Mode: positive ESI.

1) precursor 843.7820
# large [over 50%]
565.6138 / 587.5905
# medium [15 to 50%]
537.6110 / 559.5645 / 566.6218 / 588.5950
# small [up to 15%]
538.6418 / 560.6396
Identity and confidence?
Best ion formula, uncertain: C53H104NaO5+. This ion alone may not settle the call. RT 29.5 min.

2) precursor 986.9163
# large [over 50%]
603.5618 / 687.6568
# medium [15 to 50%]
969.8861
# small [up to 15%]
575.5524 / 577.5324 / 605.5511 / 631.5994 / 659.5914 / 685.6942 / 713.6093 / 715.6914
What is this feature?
Best ion formula, uncertain: C63H120NO6+. RT 29.5 min.
Annotated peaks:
- 603.5618 C39H73NO3+•
- 687.6568 C45H85NO3+•

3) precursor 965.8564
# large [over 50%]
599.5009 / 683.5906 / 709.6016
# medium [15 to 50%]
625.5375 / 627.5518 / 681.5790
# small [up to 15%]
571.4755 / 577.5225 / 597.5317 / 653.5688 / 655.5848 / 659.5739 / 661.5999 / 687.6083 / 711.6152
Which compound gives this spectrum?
Ion formula C61H114NaO6+; adduct and structure open. This ion alone may not settle the call. RT 29.6 min.

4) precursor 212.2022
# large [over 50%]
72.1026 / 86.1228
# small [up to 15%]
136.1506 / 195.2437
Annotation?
Best ion formula, uncertain: C13H26NO+. A better scan would help confirm this. Much of the strong signal is not assigned to this ion. RT 29.6 min.

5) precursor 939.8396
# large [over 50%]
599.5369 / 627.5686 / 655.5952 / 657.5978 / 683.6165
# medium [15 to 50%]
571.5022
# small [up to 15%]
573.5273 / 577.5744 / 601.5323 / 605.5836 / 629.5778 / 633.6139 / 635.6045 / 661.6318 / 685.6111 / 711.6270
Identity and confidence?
Best ion formula, uncertain: C59H112NaO6+. A better scan would help confirm this. RT 29.6 min.

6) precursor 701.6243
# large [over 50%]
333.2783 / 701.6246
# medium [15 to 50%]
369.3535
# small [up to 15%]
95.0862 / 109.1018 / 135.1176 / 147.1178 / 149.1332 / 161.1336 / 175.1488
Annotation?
Tentatively the lipid CE 20:1 (C47H82O2, [M+Na]+). RT 29.7 min.
Annotated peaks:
- 95.0862 C7H11+
- 109.1018 C8H13+
- 135.1176 C10H15+
- 147.1178 C11H15+
- 149.1332 C11H17+
- 161.1336 C12H17+
- 175.1488 C13H19+
- 333.2783 C20H38NaO2+
- 369.3535 C27H45+
- 701.6246 C47H82NaO2+ precursor

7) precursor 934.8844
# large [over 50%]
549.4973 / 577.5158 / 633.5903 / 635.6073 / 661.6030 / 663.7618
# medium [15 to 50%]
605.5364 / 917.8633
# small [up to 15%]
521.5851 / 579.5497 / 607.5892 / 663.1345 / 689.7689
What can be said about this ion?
Ion formula C59H116NO6+; adduct and structure open. RT 29.7 min.

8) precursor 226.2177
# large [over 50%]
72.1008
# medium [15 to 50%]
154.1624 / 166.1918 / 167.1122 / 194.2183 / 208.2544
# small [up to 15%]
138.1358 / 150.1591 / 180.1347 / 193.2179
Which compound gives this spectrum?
Best ion formula, uncertain: C14H28NO+. A better scan would help confirm this. Much of the strong signal is not assigned to this ion. RT 29.8 min.

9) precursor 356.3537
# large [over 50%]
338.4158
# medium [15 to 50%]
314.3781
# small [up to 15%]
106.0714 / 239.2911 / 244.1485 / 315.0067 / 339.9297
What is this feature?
Best ion formula, uncertain: C22H46NO2+. A better scan would help confirm this. Much of the strong signal is not assigned to this ion. RT 29.8 min.

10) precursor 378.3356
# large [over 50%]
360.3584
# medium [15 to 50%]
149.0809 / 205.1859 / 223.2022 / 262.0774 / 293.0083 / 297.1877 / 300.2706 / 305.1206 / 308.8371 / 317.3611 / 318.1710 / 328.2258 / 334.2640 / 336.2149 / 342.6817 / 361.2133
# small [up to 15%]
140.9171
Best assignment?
Ion formula C22H45NNaO2+; adduct and structure open. This ion alone may not settle the call. Much of the strong signal is not assigned to this ion. RT 29.8 min.

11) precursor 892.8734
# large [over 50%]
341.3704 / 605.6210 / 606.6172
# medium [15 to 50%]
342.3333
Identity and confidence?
Best ion formula, uncertain: C57H114NO5+. A better scan would help confirm this. RT 29.9 min.

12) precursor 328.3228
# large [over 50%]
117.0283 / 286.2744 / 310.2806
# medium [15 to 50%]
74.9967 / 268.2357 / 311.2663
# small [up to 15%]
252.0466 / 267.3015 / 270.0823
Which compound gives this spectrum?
Best ion formula, uncertain: C20H42NO2+. Much of the strong signal is not assigned to this ion. RT 29.9 min.

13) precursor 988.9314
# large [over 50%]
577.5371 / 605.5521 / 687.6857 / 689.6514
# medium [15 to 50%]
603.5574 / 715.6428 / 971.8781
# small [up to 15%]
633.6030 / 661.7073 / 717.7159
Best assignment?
Ion formula C63H122NO6+; adduct and structure open. RT 30.0 min.

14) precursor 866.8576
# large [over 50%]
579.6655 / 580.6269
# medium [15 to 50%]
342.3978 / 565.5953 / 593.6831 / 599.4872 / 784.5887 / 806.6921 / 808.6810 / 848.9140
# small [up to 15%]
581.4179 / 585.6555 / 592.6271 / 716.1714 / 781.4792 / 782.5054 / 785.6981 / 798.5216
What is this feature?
Best ion formula, uncertain: C55H112NO5+. A better scan would help confirm this. RT 30.0 min.

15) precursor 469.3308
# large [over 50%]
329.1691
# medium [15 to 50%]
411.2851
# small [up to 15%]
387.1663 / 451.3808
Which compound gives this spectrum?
Best ion formula, uncertain: C28H46NaO4+. A better scan would help confirm this. RT 30.0 min.

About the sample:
Organism: Homo sapiens
Acquired on: LTQ Orbitrap Velos
Time: 48 h
Material: cells
Treatment: viral protein NSP5 plasmid
Strain: HEK293T
Study: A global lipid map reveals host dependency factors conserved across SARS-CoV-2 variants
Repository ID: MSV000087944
